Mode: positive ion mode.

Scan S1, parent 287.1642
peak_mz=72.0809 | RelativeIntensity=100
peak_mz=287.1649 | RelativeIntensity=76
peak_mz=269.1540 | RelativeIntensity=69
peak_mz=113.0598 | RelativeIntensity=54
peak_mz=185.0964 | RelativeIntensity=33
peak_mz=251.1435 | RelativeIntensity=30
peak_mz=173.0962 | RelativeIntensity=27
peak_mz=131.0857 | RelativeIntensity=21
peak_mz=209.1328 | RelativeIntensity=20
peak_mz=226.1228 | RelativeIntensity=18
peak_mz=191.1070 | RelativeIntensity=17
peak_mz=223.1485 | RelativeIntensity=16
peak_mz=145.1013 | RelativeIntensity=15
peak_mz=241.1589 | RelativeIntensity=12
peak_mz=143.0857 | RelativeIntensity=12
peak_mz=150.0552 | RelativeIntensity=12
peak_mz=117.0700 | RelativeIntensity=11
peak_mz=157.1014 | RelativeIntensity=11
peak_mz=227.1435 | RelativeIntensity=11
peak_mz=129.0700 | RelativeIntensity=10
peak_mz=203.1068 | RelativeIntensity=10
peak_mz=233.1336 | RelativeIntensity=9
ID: Ion formula C18H23O3+; adduct and structure open. Estimated probability 0.99. Retention time: 4.3 min.
Peaks:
m/z 113.0598 C6H9O2+
m/z 117.0700 C9H9+
m/z 129.0700 C10H9+
m/z 131.0857 C10H11+
m/z 143.0857 C11H11+
m/z 145.1013 C11H13+
m/z 157.1014 C12H13+
m/z 173.0962 C12H13O+
m/z 185.0964 C13H13O+
m/z 191.1070 C12H15O2+ loss of C6H8O
m/z 203.1068 C13H15O2+ loss of C5H8O
m/z 209.1328 C16H17+ loss of C2H6O3
m/z 223.1485 C17H19+ loss of CH2O2 + H2O
m/z 227.1435 C16H19O+ loss of C2H4O2
m/z 233.1336 C18H17+ loss of 3 H2O
m/z 241.1589 C17H21O+ loss of CH2O2
m/z 251.1435 C18H19O+ loss of 2 H2O
m/z 269.1540 C18H21O2+ loss of H2O
m/z 287.1649 C18H23O3+ precursor

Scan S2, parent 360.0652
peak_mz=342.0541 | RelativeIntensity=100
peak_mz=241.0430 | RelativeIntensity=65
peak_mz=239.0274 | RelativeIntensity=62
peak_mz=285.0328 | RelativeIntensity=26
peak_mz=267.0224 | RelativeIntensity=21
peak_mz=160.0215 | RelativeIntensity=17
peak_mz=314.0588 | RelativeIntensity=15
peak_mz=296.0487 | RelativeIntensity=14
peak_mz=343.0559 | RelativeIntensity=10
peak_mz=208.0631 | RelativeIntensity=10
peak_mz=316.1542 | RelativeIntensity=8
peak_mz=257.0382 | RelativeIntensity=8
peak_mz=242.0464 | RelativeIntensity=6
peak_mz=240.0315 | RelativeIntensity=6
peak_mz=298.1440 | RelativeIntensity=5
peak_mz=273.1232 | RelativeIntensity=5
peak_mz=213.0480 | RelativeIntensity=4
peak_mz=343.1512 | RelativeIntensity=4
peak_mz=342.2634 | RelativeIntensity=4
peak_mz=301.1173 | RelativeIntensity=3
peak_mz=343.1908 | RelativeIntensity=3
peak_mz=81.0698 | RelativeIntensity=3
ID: [M+H]+ of C16H13N3O5S, probably Indolokine A8, O=C(O)CNC(=O)C1=NC(C(=O)O)=C(c2c[nH]c3ccccc23)SC1. Class: Carboxylic acids and derivatives. Estimated probability 0.73. Retention time: 3.6 min.
Structure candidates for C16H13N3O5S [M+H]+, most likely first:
Indolokine A8, O=C(O)CNC(=O)C1=NC(C(=O)O)=C(c2c[nH]c3ccccc23)SC1 (73%)
not listed (27%)
Peaks:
m/z 160.0215 C9H6NS+
m/z 213.0480 C12H9N2S+
m/z 239.0274 C13H7N2OS+
m/z 241.0430 C13H9N2OS+
m/z 257.0382 C13H9N2O2S+ (piece *C1=NC(C(=O)O)=C(c2c[nH]c3ccccc23)SC1)
m/z 285.0328 C14H9N2O3S+ (piece *C(=O)C1=NC(C(=O)O)=C(c2c[nH]c3ccccc23)SC1)
m/z 296.0487 C15H10N3O2S+ loss of CH2O2 + H2O
m/z 314.0588 C15H12N3O3S+ loss of CH2O2
m/z 342.0541 C16H12N3O4S+ loss of H2O

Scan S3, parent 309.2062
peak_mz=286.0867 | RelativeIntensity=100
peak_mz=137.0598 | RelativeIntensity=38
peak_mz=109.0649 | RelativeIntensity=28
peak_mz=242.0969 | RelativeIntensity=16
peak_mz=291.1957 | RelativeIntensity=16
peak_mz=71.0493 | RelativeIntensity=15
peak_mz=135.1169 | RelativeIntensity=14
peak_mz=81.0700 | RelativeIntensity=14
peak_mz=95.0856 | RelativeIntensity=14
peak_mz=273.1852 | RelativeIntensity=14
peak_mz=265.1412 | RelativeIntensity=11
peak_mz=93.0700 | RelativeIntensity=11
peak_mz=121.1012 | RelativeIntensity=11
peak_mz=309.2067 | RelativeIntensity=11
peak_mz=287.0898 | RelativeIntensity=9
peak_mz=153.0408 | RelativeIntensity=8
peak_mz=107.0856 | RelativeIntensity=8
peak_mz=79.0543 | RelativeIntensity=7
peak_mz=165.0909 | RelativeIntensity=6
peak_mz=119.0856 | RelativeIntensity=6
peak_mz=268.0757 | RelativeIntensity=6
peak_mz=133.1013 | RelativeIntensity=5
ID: Ion formula C18H29O4+; adduct and structure open. This scan alone may not settle the call. Estimated probability 0.96. Retention time: 3.6 min.
Peaks:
m/z 71.0493 C4H7O+
m/z 79.0543 C6H7+
m/z 81.0700 C6H9+
m/z 93.0700 C7H9+
m/z 95.0856 C7H11+
m/z 107.0856 C8H11+
m/z 109.0649 C7H9O+
m/z 119.0856 C9H11+
m/z 133.1013 C10H13+
m/z 135.1169 C10H15+
m/z 137.0598 C8H9O2+
m/z 165.0909 C10H13O2+
m/z 273.1852 C18H25O2+ loss of 2 H2O
m/z 291.1957 C18H27O3+ loss of H2O
m/z 309.2067 C18H29O4+ precursor

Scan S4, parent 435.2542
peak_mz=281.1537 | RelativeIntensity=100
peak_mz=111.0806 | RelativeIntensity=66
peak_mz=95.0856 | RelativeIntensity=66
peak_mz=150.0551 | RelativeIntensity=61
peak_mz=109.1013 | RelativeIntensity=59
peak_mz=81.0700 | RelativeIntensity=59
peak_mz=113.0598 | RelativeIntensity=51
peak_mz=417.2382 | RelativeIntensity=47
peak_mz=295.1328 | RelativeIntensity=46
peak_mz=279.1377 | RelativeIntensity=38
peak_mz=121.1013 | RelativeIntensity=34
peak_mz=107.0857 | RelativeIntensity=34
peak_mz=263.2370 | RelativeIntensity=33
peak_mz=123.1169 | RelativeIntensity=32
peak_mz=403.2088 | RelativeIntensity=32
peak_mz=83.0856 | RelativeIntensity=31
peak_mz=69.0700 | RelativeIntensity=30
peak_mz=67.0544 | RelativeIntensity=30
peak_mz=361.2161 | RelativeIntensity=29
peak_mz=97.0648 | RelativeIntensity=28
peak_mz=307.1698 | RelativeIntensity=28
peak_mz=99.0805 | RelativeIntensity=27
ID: Formula candidates: C28H35O4+ (score 0.53, explains 85%). If C28H35O4+: fragment formulas: 361.2161 C25H29O2+, 307.1698 C21H23O2+, 295.1328 C19H19O3+, 281.1537 C19H21O2+, 279.1377 C19H19O2+, 123.1169 C9H15+, 113.0598 C6H9O2+, 111.0806 C7H11O+, 109.1013 C8H13+, 107.0857 C8H11+, 99.0805 C6H11O+, 97.0648 C6H9O+, 95.0856 C7H11+, 83.0856 C6H11+, 81.0700 C6H9+, 69.0700 C5H9+, 67.0544 C5H7+. Retention time: 5.2 min.

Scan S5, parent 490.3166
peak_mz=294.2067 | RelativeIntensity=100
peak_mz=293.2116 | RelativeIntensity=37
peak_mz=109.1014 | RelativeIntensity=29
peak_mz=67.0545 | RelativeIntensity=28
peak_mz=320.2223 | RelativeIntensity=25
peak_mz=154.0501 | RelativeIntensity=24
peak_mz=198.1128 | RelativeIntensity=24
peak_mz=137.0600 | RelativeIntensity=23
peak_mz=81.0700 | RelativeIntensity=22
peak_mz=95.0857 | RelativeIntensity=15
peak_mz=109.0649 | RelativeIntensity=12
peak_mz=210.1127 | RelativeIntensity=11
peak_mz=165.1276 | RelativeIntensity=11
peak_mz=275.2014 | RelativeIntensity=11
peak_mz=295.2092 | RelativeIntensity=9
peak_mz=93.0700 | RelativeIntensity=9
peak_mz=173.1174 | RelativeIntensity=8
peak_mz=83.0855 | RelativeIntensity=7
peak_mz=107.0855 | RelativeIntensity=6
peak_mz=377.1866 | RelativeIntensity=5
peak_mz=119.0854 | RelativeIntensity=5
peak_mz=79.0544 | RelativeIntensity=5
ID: Ion formula probably C29H46O4P+. What was isolated is the M+1 isotope of that ion. Retention time: 9.5 min.

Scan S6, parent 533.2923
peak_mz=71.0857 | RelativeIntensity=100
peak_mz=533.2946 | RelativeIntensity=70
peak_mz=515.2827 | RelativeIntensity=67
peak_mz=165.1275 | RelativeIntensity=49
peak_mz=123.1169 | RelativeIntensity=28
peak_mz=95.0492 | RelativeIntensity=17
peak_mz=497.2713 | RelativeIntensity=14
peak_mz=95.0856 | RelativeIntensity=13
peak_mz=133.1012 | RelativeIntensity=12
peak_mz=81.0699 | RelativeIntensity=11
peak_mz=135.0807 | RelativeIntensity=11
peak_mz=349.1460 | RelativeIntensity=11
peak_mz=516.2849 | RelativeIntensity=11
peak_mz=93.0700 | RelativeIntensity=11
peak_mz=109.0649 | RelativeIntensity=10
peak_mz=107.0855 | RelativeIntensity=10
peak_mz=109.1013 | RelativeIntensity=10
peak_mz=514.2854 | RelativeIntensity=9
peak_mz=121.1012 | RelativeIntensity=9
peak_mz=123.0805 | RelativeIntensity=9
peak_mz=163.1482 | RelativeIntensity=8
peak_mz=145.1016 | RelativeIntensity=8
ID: Losses from the precursor: H2O to 515.2827, 2 H2O to 497.2713. Formula candidates: C30H45O6S+ (score 0.57, explains 92%); C24H46NaO11+ (score 0.40, explains 92%). If C30H45O6S+: peaks explained: 515.2827 C30H43O5S+, 497.2713 C30H41O4S+, 349.1460 C19H25O4S+, 165.1275 C11H17O+, 163.1482 C12H19+, 145.1016 C11H13+, 135.0807 C9H11O+, 133.1012 C10H13+, 123.1169 C9H15+, 123.0805 C8H11O+, 109.1013 C8H13+, 109.0649 C7H9O+, 107.0855 C8H11+, 95.0856 C7H11+, 95.0492 C6H7O+, 93.0700 C7H9+, 81.0699 C6H9+, 71.0857 C5H11+. Retention time: 4.7 min.

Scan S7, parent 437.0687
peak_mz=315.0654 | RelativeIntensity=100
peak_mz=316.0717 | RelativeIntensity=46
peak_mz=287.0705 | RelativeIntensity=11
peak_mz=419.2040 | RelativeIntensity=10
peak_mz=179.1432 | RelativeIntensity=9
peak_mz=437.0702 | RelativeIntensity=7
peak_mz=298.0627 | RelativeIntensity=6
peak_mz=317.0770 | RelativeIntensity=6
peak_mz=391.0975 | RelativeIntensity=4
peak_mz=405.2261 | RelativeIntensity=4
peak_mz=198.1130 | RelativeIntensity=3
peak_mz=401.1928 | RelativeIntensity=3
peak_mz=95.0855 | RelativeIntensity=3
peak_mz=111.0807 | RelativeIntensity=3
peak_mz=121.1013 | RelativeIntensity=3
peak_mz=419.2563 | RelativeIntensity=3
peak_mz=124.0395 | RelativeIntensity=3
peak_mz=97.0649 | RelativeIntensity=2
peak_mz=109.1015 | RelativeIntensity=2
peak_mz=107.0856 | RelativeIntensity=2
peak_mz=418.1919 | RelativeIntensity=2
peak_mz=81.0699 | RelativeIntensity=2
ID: Formula candidates: C15H21N2O9S2+ (score 0.31, explains 77%). Retention time: 4.1 min.

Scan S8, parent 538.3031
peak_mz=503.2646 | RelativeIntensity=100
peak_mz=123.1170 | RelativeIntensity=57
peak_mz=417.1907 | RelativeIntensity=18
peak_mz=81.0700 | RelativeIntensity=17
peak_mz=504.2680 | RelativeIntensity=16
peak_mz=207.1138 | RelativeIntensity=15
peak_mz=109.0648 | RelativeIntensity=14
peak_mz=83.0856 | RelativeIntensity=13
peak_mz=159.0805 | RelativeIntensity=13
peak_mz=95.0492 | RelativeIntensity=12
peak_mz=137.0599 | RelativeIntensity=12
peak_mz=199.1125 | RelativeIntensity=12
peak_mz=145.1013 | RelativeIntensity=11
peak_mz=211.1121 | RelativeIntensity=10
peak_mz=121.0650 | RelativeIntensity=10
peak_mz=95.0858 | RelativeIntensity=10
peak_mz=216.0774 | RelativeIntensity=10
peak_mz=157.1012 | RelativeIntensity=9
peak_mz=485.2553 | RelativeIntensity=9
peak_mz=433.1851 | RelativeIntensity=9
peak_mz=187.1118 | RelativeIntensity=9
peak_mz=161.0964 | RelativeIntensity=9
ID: Ion formula probably C28H44NO9+. This scan alone may not settle the call. Estimated probability 0.51. Retention time: 4.2 min.
Peaks:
m/z 81.0700 C6H9+
m/z 83.0856 C6H11+
m/z 95.0492 C6H7O+
m/z 95.0858 C7H11+
m/z 109.0648 C7H9O+
m/z 121.0650 C8H9O+
m/z 123.1170 C9H15+
m/z 137.0599 C8H9O2+
m/z 145.1013 C11H13+
m/z 157.1012 C12H13+
m/z 159.0805 C11H11O+
m/z 161.0964 C11H13O+
m/z 187.1118 C13H15O+
m/z 199.1125 C14H15O+
m/z 211.1121 C15H15O+
m/z 485.2553 C28H37O7+ loss of 2 H2O + NH3
m/z 503.2646 C28H39O8+ loss of H2O + NH3

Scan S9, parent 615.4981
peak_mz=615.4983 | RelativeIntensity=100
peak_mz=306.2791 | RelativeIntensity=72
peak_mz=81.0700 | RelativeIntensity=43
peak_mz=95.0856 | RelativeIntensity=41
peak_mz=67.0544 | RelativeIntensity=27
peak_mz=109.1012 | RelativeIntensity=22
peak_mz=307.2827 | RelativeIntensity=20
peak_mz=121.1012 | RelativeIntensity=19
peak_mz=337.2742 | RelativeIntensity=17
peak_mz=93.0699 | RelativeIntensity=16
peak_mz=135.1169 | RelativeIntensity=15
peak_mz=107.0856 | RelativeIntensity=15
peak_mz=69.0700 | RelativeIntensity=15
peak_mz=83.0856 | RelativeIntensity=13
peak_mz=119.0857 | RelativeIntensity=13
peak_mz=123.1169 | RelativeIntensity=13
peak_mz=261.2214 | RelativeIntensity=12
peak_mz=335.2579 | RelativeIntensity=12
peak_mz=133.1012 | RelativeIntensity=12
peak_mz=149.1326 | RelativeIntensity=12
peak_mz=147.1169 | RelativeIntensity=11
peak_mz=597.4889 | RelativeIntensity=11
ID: Ion formula C39H67O5+; adduct and structure open. This scan alone may not settle the call. Estimated probability 0.96. Retention time: 7.9 min.
Peaks:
m/z 67.0544 C5H7+
m/z 69.0700 C5H9+
m/z 81.0700 C6H9+
m/z 83.0856 C6H11+
m/z 93.0699 C7H9+
m/z 95.0856 C7H11+
m/z 107.0856 C8H11+
m/z 109.1012 C8H13+
m/z 119.0857 C9H11+
m/z 123.1169 C9H15+
m/z 133.1012 C10H13+
m/z 135.1169 C10H15+
m/z 147.1169 C11H15+
m/z 149.1326 C11H17+
m/z 261.2214 C18H29O+
m/z 335.2579 C21H35O3+
m/z 337.2742 C21H37O3+
m/z 597.4889 C39H65O4+ loss of H2O
m/z 615.4983 C39H67O5+ precursor

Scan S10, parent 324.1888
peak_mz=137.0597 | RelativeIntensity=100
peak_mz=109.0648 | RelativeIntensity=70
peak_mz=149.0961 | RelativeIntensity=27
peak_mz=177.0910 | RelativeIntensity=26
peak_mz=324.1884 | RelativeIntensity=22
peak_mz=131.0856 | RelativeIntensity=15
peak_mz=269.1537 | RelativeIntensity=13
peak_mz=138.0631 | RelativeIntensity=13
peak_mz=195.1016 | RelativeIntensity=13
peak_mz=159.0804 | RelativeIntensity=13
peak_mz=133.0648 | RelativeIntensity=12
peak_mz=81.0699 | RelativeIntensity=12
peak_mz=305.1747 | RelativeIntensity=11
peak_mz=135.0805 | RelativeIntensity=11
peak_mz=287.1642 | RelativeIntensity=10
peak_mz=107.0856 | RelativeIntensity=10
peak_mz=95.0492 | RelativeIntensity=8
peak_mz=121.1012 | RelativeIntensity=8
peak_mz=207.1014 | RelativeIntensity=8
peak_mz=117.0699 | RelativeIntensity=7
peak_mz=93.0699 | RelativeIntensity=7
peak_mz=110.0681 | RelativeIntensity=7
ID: Ion formula probably C18H27O5+. What was isolated is the M+1 isotope of that ion. Estimated probability 0.85. Retention time: 4.7 min.

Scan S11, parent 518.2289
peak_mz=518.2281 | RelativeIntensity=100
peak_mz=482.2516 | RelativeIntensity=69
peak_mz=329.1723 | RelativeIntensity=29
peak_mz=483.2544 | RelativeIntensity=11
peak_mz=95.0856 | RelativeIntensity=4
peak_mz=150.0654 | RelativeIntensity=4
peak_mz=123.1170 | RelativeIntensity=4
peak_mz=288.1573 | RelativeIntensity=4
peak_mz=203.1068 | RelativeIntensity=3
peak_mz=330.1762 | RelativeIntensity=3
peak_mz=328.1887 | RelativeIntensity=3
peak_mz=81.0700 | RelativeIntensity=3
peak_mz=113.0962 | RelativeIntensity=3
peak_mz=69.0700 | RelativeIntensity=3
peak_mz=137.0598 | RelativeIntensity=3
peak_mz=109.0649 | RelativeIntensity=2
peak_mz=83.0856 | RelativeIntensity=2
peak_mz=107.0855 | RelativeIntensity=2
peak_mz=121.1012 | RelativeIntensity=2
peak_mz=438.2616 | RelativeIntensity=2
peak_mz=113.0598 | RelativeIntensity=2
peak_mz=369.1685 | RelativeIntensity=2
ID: Losses from the precursor: HCl to 482.2516. Fragments with one fitting formula: 123.1170 C9H15+, 95.0856 C7H11+. Retention time: 5.5 min.

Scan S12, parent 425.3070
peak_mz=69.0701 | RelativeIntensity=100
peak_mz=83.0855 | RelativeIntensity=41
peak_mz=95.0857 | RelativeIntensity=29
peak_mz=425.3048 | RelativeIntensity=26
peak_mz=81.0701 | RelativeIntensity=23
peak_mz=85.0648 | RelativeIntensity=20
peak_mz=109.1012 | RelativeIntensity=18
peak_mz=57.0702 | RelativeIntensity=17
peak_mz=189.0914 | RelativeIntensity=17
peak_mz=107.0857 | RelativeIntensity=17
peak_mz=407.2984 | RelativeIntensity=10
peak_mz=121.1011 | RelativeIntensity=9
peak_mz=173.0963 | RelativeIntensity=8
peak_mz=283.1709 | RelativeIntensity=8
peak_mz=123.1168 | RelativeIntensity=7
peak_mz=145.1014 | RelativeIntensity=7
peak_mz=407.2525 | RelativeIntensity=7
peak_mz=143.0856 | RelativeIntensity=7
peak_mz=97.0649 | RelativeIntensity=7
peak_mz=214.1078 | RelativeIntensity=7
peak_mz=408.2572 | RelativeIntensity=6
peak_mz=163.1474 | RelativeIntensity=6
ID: Ion formula probably C28H41O3+. This scan alone may not settle the call. Estimated probability 0.81. Retention time: 0.2 min.
Peaks:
m/z 57.0702 C4H9+
m/z 69.0701 C5H9+
m/z 81.0701 C6H9+
m/z 83.0855 C6H11+
m/z 85.0648 C5H9O+
m/z 95.0857 C7H11+
m/z 97.0649 C6H9O+
m/z 107.0857 C8H11+
m/z 109.1012 C8H13+
m/z 123.1168 C9H15+
m/z 143.0856 C11H11+
m/z 145.1014 C11H13+
m/z 163.1474 C12H19+
m/z 173.0963 C12H13O+
m/z 189.0914 C12H13O2+
m/z 425.3048 C28H41O3+ precursor

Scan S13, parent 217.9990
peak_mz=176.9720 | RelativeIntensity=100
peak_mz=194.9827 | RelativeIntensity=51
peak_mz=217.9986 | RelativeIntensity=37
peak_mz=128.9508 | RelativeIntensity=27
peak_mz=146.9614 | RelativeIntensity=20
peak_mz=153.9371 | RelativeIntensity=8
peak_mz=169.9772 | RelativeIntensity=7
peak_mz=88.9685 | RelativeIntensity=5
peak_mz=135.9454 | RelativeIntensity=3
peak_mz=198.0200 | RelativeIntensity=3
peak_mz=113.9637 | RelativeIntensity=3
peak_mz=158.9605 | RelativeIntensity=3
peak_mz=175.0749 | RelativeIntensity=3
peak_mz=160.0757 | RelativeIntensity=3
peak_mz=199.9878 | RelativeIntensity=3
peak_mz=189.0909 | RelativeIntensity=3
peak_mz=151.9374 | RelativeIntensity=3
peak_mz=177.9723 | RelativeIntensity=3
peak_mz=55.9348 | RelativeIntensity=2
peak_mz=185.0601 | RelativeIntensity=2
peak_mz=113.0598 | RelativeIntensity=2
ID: Reads as inorganic or metal-containing ion. Estimated probability 0.80. Retention time: 12.3 min.

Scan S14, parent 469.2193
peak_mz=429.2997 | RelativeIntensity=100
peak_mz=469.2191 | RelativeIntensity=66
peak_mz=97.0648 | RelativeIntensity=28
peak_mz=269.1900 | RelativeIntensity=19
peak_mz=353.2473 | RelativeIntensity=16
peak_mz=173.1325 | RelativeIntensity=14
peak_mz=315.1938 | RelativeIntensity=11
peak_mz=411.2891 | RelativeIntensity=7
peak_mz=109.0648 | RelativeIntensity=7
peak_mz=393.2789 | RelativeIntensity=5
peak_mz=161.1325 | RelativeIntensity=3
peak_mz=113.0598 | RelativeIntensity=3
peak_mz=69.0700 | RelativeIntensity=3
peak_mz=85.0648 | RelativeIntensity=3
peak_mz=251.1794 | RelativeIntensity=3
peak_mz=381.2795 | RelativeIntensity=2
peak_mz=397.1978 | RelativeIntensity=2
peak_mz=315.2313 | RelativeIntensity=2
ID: Ion formula C25H34NaO7+; adduct and structure open. This ion alone may not settle the call. Retention time: 6.7 min.

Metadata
Organism: Alternaria
Mass spectrometer: Q Exactive
Preparation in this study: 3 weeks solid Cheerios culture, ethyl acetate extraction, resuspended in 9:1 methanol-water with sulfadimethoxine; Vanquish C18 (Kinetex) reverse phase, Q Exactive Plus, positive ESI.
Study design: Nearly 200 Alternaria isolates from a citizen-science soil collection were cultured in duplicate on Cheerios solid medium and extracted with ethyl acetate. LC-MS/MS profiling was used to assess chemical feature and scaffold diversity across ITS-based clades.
Extract: ethyl acetate
Material: fungal culture extract
Method: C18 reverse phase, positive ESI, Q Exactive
Time: 3 weeks
Project: Chemical and Genetic Fungal Diversity
Tags: LCMS, ALTERNARIA
